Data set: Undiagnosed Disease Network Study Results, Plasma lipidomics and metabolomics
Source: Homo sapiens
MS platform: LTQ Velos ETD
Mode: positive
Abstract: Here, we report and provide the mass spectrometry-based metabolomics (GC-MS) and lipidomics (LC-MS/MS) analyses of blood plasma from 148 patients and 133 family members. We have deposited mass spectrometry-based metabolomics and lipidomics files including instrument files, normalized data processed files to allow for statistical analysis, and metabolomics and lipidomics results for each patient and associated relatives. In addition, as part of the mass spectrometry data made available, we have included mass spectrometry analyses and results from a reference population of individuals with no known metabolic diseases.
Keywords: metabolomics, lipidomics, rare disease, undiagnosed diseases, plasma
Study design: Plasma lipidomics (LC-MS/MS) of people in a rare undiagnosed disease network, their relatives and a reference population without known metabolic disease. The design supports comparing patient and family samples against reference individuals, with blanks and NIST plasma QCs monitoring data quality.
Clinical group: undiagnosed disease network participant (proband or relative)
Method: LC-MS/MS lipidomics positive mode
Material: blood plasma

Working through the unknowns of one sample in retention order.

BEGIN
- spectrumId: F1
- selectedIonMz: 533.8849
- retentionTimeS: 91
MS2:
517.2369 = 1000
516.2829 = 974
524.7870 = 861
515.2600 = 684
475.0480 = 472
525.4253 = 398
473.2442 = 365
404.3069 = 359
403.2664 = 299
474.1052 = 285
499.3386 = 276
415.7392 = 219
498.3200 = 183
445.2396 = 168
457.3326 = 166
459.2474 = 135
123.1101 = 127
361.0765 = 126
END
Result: Likely inorganic or metal-containing ion. This scan alone may not settle the call.

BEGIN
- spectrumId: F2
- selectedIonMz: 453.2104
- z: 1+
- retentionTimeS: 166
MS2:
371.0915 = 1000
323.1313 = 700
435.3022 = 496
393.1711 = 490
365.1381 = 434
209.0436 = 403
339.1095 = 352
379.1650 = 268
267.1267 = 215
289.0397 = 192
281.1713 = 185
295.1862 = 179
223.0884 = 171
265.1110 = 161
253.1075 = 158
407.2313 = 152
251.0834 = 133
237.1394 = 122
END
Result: Ion formula probably C21H34NaO9+. This scan alone may not settle the call.

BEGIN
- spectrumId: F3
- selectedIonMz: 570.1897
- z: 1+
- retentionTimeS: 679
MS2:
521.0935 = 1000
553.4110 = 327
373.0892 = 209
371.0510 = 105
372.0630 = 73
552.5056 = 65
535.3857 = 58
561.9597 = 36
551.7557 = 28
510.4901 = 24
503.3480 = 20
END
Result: Ion formula probably C28H32N3O8S+. Much of the strong signal is not assigned to this ion.

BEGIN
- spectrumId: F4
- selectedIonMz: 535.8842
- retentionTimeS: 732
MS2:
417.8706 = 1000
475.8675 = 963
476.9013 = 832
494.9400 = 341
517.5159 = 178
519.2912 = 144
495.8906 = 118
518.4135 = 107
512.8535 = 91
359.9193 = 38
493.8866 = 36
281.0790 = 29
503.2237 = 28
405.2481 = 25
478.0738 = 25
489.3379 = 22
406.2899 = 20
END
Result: Likely inorganic or metal-containing ion.

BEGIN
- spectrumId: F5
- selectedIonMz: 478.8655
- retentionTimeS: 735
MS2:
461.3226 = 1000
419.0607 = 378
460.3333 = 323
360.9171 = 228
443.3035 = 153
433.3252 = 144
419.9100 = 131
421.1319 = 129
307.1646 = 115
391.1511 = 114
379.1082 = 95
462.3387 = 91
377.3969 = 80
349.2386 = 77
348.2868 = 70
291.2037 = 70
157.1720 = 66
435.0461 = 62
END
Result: Likely inorganic or metal-containing ion. This scan alone may not settle the call.

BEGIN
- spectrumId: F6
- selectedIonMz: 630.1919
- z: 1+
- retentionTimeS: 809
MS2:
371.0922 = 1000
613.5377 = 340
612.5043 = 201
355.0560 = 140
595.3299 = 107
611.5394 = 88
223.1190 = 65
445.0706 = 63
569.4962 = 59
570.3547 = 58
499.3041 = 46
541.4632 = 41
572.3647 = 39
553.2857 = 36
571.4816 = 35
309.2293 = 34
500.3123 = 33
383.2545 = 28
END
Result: Likely siloxane background ion. This scan alone may not settle the call.

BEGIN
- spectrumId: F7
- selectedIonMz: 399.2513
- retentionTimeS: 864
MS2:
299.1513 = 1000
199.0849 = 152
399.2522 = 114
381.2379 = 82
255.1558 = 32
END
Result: Ion formula C18H40O7P+; adduct and structure open. This scan alone may not settle the call. Much of the strong signal is not assigned to this ion.

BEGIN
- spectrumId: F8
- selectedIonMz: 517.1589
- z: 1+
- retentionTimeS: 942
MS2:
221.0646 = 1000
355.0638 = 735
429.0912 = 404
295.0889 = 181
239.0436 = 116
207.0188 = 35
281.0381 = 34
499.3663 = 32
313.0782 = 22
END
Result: Likely siloxane background ion. This scan alone may not settle the call.
